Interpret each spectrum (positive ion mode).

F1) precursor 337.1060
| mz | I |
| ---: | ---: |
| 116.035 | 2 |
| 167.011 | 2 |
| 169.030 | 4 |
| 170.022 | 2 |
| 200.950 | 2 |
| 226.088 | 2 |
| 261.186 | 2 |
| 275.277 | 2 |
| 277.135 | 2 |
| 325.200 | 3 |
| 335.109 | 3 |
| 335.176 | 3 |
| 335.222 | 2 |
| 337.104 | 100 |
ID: Tentative composition C20H17O5+. A better scan would help confirm this. RT 9.4 min.

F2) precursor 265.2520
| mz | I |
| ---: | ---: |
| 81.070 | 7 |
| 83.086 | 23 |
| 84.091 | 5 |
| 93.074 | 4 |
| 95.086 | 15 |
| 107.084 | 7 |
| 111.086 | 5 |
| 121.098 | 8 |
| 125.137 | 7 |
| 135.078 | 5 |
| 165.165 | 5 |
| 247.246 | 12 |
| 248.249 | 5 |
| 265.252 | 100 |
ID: Ion formula C18H33O+; adduct and structure open. Possibly formed in the source. RT 9.5 min.

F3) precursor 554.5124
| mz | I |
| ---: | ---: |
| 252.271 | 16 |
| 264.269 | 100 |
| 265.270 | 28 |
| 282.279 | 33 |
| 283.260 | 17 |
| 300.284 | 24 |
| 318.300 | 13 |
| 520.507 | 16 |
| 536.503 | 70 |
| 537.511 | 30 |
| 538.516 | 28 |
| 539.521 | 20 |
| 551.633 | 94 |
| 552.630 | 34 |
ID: Mass differences fit H2O to 536.503. Likely formula C34H67NO4 ([M+H]+, ion C34H68NO4+). RT 9.4 min.

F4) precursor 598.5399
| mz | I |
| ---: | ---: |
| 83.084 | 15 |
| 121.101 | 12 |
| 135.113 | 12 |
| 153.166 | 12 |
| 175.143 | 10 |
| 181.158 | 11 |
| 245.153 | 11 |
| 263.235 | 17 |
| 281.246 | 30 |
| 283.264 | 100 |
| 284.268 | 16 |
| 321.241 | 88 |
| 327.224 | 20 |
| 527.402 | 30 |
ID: Tentative composition C36H72NO5+. RT 9.5 min.

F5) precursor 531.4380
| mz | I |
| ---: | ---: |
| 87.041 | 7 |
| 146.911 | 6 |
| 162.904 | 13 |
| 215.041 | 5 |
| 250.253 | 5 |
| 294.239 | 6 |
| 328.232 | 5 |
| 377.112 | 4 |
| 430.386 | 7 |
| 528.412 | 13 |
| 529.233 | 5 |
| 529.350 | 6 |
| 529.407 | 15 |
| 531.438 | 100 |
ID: Tentative composition C32H60NaO4+. This ion alone may not settle the call. RT 9.5 min.

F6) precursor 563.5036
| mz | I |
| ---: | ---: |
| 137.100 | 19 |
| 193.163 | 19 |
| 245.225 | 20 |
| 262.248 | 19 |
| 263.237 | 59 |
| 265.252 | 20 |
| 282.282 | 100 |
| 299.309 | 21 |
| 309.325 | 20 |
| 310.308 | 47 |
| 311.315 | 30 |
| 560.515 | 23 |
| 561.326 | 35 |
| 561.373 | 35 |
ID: Tentative composition C36H67O4+. Some main peaks are unassigned, so the spectrum may be mixed. RT 9.1 min.

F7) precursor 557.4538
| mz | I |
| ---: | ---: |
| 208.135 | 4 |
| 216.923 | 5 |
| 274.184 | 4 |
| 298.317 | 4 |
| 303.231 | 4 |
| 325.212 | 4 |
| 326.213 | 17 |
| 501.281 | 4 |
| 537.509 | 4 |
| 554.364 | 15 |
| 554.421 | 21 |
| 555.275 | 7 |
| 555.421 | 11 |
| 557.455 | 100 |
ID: Tentative composition C36H61O4+. This ion alone may not settle the call. RT 9.6 min.

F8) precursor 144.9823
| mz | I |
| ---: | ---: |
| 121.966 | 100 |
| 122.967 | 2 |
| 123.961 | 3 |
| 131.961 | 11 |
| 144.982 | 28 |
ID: Likely inorganic or metal-containing ion. Estimated probability 0.80. RT 9.6 min.

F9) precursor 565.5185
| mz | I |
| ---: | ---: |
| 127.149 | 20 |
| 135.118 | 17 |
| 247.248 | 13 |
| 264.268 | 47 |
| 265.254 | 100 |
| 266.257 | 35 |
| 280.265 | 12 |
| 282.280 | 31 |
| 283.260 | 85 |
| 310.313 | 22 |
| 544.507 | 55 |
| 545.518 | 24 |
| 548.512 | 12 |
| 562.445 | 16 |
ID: Tentative composition C36H69O4+. Some main peaks are unassigned, so the spectrum may be mixed. RT 9.4 min.

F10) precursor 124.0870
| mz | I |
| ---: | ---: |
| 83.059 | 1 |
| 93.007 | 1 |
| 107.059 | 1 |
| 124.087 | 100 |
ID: Mass differences fit NH3 to 107.059. Ion formula C6H10N3+; adduct and structure open. A better scan would help confirm this. RT 9.6 min.

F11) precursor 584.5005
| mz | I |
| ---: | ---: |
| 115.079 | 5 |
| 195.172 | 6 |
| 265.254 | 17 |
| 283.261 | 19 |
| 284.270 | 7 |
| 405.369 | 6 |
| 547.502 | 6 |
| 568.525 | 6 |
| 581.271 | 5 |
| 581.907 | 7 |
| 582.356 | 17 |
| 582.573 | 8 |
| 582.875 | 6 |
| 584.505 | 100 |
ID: No formula scored well. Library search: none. RT 9.3 min.

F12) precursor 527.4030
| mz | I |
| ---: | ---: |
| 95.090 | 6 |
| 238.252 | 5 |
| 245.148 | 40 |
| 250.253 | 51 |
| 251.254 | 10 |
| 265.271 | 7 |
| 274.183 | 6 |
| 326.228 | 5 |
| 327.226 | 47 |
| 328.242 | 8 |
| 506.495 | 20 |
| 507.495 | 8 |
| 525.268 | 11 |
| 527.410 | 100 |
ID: No formula scored well. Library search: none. RT 9.5 min.

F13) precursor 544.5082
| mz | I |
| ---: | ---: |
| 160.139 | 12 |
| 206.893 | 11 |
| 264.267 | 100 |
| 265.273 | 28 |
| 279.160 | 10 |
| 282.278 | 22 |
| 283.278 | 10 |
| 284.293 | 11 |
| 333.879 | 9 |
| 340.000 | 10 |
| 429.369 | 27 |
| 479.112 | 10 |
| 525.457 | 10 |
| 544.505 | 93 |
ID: Tentative composition C36H66NO2+. Likely class: Sphingolipids. Estimated probability 0.79. RT 9.4 min.

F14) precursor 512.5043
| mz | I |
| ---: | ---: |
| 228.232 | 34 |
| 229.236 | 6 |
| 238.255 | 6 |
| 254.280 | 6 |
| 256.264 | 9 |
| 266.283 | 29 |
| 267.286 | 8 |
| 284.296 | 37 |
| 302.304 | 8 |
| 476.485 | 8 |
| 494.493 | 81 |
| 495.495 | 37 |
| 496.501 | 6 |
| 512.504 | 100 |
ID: Mass differences fit H2O to 494.493. Tentatively the lipid Cer 32:0;O2 (C32H65NO3, [M+H]+). Estimated probability 0.64. RT 9.4 min.

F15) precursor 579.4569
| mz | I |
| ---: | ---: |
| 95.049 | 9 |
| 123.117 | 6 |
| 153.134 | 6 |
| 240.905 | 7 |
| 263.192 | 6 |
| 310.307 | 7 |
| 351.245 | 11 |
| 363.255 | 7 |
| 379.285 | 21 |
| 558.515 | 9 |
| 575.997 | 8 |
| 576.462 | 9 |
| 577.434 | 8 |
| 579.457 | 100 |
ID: By mass alone: 123.117 C9H15+. No formula scored well. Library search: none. RT 9.2 min.

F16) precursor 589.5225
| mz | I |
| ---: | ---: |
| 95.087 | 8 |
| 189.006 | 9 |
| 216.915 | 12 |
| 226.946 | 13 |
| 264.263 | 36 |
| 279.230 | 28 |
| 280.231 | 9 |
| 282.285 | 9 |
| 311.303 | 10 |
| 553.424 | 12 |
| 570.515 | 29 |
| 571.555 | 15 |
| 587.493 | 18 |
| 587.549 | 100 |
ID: Tentative composition C38H69O4+. A better scan would help confirm this. Some main peaks are unassigned, so the spectrum may be mixed. RT 9.7 min.

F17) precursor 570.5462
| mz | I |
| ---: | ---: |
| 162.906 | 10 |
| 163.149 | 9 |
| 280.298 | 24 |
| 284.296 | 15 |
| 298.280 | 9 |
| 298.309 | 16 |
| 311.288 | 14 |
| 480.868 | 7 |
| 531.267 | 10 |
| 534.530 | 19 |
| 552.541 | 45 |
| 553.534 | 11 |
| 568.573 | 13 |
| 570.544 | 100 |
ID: Ion formula C35H72NO4+; adduct and structure open. RT 9.5 min.

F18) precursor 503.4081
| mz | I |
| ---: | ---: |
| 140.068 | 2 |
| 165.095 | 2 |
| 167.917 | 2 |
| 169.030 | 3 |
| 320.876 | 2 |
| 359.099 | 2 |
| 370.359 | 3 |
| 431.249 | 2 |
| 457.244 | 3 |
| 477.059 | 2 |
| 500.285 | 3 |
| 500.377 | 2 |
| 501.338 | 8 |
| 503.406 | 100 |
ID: Ion formula C30H56NaO4+; adduct and structure open. This ion alone may not settle the call. RT 9.1 min.

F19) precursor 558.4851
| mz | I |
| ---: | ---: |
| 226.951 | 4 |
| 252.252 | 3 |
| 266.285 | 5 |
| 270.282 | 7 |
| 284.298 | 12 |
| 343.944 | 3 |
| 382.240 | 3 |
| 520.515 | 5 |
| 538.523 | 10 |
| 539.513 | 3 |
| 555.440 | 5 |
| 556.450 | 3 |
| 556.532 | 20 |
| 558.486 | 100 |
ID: Ion formula C34H65NNaO3+; adduct and structure open. This ion alone may not settle the call. RT 9.3 min.

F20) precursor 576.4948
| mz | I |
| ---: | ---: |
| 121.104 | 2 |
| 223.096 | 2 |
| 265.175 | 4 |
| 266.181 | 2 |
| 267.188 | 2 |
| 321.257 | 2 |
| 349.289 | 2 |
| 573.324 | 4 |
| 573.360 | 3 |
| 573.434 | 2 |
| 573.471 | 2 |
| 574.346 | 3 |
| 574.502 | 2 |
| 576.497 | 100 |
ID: Ion formula C34H67NNaO4+; adduct and structure open. This ion alone may not settle the call. RT 9.4 min.

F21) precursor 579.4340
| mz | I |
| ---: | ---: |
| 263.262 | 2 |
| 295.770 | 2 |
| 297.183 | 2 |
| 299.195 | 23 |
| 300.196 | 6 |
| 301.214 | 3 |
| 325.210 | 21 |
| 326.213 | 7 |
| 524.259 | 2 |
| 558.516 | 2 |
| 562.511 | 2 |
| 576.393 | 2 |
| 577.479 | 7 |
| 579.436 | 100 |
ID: Tentative composition C36H60NaO4+. A better scan would help confirm this. RT 9.7 min.

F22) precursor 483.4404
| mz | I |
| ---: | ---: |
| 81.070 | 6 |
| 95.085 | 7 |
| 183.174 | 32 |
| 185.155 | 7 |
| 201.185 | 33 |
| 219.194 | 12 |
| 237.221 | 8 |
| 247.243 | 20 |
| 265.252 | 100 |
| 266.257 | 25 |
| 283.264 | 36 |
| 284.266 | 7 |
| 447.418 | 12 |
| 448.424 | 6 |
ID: Mass differences fit 2 H2O to 447.418. Tentatively 12-dodecanoyloxyoctadecanoic acid, CCCCCCCCCCCC(=O)OC(CCCCCC)CCCCCCCCCCC(=O)O or a related isomer (C30H58O4, [M+H]+). Likely class: Fatty Acyls. Estimated probability 0.52. RT 9.5 min.
Ranked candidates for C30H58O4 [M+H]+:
- FAHFA 30:0, CCCCCCCCCCCC(=O)OC(CCCCCCCCC)CCCCCCCC(=O)O 0.10
- 12-dodecanoyloxyoctadecanoic acid, CCCCCCCCCCCC(=O)OC(CCCCCC)CCCCCCCCCCC(=O)O 0.10
- 10-dodecanoyloxyoctadecanoic acid, CCCCCCCCCCCC(=O)OC(CCCCCCCC)CCCCCCCCC(=O)O 0.04
- something else 0.76

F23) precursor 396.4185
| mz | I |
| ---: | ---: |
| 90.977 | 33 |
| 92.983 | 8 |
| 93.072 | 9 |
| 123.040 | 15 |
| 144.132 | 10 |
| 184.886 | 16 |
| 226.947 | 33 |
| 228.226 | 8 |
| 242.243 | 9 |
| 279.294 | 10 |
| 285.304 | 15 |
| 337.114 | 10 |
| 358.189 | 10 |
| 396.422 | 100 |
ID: Tentative composition C26H54NO+. A better scan would help confirm this. Some main peaks are unassigned, so the spectrum may be mixed. RT 9.2 min.

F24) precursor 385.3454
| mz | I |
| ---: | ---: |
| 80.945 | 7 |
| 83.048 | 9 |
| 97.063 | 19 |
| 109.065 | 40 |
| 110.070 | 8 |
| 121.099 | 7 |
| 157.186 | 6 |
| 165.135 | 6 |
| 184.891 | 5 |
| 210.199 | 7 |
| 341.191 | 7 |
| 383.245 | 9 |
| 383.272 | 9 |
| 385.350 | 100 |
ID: By mass alone: 109.065 C7H9O+. Formula candidates: C27H45O+ (29% of fragment height). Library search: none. RT 9.3 min.

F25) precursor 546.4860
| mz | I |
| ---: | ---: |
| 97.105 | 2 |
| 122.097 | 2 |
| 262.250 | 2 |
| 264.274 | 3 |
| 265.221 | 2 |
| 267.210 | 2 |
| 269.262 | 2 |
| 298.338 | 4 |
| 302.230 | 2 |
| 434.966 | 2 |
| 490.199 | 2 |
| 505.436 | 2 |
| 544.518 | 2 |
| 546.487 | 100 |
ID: Ion formula C33H65NNaO3+; adduct and structure open. This ion alone may not settle the call. RT 9.5 min.

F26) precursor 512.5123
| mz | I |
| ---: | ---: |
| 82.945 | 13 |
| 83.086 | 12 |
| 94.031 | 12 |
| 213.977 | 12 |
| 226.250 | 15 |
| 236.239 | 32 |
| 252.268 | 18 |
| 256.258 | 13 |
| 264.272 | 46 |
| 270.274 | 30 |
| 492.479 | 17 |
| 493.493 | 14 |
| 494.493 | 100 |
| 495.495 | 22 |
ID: By mass alone: 83.086 C6H11+. No formula scored well. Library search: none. RT 9.3 min.

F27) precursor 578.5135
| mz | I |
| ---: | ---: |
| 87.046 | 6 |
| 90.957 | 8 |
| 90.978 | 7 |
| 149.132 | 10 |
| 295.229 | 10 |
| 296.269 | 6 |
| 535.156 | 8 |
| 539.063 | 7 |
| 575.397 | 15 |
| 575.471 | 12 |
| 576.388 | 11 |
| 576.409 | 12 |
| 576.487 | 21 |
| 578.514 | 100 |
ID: Ion formula C34H69NNaO4+; adduct and structure open. This ion alone may not settle the call. RT 9.3 min.

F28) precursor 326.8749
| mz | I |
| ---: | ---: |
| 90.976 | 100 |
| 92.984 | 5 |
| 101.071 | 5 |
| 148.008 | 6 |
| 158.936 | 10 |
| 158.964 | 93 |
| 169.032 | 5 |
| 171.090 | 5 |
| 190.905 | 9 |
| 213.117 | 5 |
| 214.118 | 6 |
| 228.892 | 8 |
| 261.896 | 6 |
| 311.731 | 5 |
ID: Likely inorganic or metal-containing ion. Estimated probability 0.80. RT 9.3 min.

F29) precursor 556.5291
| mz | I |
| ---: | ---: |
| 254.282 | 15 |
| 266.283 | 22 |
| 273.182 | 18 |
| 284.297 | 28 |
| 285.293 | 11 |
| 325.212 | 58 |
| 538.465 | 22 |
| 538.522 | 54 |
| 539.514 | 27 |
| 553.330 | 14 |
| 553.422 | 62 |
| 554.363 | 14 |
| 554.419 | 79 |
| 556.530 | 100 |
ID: Likely formula C34H69NO4 ([M+H]+, ion C34H70NO4+). Some main peaks are unassigned, so the spectrum may be mixed. RT 9.7 min.

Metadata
Source: Homo sapiens
MS platform: impact
Sample: method: C18 reverse phase, ESI positive, Maxis Impact HD; extract: ethanol-water (9:1); material: feces; time: day 2; clinical group: healthy
Data set: Malawi Legume Study
